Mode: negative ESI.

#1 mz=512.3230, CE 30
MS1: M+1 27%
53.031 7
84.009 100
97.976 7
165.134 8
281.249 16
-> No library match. Formula candidates: C27H46NO8-, score 0.81. If right, neutral C27H47NO8, [M-H]-. Assuming C27H46NO8-: assigned ions: 281.249 C18H33O2-, 84.009 C3H2NO2-. Retention 14.6 min.

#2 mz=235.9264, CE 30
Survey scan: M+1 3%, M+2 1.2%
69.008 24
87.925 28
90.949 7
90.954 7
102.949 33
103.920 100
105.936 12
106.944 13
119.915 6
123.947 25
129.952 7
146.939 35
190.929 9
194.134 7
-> Likely inorganic or metal-containing ion. Confidence 0.80. Retention 19.7 min.

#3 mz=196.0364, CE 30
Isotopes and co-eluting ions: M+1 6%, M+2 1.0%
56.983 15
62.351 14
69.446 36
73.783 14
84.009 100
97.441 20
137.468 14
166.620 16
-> Composition C7H6N3O4-; not identified further. A better scan would help confirm this. Much of the strong signal is not assigned to this ion. Retention 16.4 min.

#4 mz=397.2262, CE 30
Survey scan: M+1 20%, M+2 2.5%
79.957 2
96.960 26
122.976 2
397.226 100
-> [M-H]- of C18H38O7S; a weak lead is 2-[2-(2-dodecoxyethoxy)ethoxy]ethyl hydrogen sulfate, CCCCCCCCCCCCOCCOCCOCCOS(=O)(=O)O or something close to it. Likely class: Organic sulfuric acids and derivatives. Confidence 0.59. Retention 14.9 min.
Structure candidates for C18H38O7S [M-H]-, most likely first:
2-[2-(2-dodecoxyethoxy)ethoxy]ethyl hydrogen sulfate, CCCCCCCCCCCCOCCOCCOCCOS(=O)(=O)O (0.59)
something else (0.41)
Annotated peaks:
397.226 = C18H37O7S- precursor
122.976 = C2H3O4S-
96.960 = HO4S-

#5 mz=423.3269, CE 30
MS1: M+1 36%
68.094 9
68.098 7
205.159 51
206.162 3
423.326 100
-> [M-H]- of C29H44O2; a weak lead is Antioxidant 702, CC(C)(C)c1cc(Cc2cc(C(C)(C)C)c(O)c(C(C)(C)C)c2)cc(C(C)(C)C)c1O or something close to it. Likely class: Benzene and substituted derivatives. Confidence 0.60. Retention 15.7 min.
Structure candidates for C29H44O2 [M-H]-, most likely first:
CC(C)(C)c1cc(Cc2cc(C(C)(C)C)cc(C(C)(C)C)c2O)c(O)c(C(C)(C)C)c1 (0.19)
Antioxidant 702, CC(C)(C)c1cc(Cc2cc(C(C)(C)C)c(O)c(C(C)(C)C)c2)cc(C(C)(C)C)c1O (0.10)
CC(C)(C)c1cc(O)c(Cc2c(O)cc(C(C)(C)C)cc2C(C)(C)C)c(C(C)(C)C)c1 (0.05)
CC(C)(C)CC(C)(C)c1ccc(O)c(Cc2cc(C(C)(C)CC(C)(C)C)ccc2O)c1 (0.04)
something else (0.62)
Annotated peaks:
423.326 = C29H43O2- precursor
205.159 = C14H21O-

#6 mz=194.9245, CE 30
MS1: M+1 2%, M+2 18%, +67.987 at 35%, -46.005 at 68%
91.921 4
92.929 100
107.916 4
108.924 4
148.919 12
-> Likely inorganic or metal-containing ion. Confidence 0.80. Retention 18.1 min.

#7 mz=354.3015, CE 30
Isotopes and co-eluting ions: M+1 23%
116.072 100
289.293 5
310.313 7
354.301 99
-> Likely formula C21H41NO3 ([M-H]-, ion C21H40NO3-). Likely class: Carboxylic acids and derivatives. Confidence 0.84. Retention 14.9 min.
Structure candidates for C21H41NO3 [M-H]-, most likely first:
N-Palmitoyl valine, CCCCCCCCCCCCCCCC(=O)NC(C(=O)O)C(C)C (0.43)
2-(hexadecanoylamino)pentanoic acid, CCCCCCCCCCCCCCCC(=O)NC(CCC)C(=O)O (0.09)
something else (0.48)
Annotated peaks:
354.301 = C21H40NO3- precursor
116.072 = C5H10NO2-

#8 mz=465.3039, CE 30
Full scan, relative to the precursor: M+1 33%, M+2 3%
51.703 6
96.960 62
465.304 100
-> Likely cholesterol sulfate, CC(C)CCCC(C)C1CCC2C3CC=C4CC(OS(=O)(=O)O)CCC4(C)C3CCC12C or a close isomer (C27H46O4S, [M-H]-). Likely class: Steroids and steroid derivatives. A better scan would help confirm this. Confidence 0.79. Retention 18.0 min.
Structure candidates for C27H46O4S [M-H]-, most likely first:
cholesterol sulfate, CC(C)CCCC(C)C1CCC2C3CC=C4CC(OS(=O)(=O)O)CCC4(C)C3CCC12C (0.46)
something else (0.54)
Annotated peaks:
465.304 = C27H45O4S- precursor
96.960 = HO4S-

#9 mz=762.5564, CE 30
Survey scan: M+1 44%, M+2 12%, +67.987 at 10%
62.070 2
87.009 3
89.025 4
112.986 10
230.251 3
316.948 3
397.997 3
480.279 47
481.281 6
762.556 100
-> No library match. Formula: undetermined. Retention 18.1 min.

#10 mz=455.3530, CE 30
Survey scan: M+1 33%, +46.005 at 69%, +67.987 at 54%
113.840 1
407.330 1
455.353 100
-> Tentative composition C30H47O3-. A better scan would help confirm this. Retention 14.8 min.

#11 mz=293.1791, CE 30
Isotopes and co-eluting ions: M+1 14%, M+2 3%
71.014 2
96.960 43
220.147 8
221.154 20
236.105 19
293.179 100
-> Likely formula C14H30O4S ([M-H]-, ion C14H29O4S-). Likely class: Organic sulfuric acids and derivatives. Confidence 0.97. Retention 15.3 min.
Structure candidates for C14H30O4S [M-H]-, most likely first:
Myristyl sulfate, CCCCCCCCCCCCCCOS(=O)(=O)O (0.30)
sodium-tetradecyl-sulfate, CCCCC(CC)CCC(CC(C)C)OS(=O)(=O)O (0.11)
something else (0.59)
Annotated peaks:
293.179 = C14H29O4S- precursor
221.154 = C14H21O2- loss of H8O2S
96.960 = HO4S- loss of C14H28
71.014 = C3H3O2-

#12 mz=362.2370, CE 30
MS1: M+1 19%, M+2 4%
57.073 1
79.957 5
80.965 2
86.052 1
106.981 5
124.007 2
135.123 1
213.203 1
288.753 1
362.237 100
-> Likely Tau-C16:0, CCCCCCCCCCCCCCCC(=O)NCCS(=O)(=O)O or a close isomer (C18H37NO4S, [M-H]-). Likely class: Fatty Acyls. Confidence 0.79. Retention 14.9 min.
Structure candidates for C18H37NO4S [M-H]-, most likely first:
Tau-C16:0, CCCCCCCCCCCCCCCC(=O)NCCS(=O)(=O)O (0.79)
something else (0.21)
Annotated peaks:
362.237 = C18H36NO4S- precursor
124.007 = C2H6NO3S-
106.981 = C2H3O3S-
80.965 = HO3S-

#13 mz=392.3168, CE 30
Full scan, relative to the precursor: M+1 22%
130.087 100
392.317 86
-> Probably FA 18:2 amide of leucine, C24H43NO3, as [M-H]-. Confidence 0.78. Retention 14.7 min.
Annotated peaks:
392.317 = C24H42NO3- precursor
130.087 = C6H12NO2-

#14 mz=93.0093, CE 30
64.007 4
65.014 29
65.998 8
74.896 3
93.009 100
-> Tentatively 2-(hydroxymethylidene)propanedinitrile, N#CC(C#N)=CO (C4H2N2O, [M-H]-). Confidence 0.51. The spectrum may be mixed. Retention 18.1 min.
Structure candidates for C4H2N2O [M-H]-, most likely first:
2-(hydroxymethylidene)propanedinitrile, N#CC(C#N)=CO (0.51)
something else (0.49)
Annotated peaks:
93.009 = C4HN2O- precursor
65.998 = C3NO- loss of HCN
65.014 = C3HN2- loss of CO
64.007 = C3N2-•

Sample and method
Mass spectrometer: Thermo Scientific Q Exactive Plus
